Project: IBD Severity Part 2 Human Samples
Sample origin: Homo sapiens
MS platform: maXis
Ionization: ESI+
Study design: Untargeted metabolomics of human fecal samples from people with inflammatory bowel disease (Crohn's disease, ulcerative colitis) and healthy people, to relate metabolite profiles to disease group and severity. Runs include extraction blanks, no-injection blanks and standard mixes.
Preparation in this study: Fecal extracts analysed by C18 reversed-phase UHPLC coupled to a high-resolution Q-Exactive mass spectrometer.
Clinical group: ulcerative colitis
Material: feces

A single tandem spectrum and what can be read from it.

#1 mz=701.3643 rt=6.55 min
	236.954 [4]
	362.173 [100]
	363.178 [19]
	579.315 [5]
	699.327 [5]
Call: Likely formula C21H25NO3 ([2M+Na]+, ion C42H50N2NaO6+). Another ion of the same compound would help confirm this.
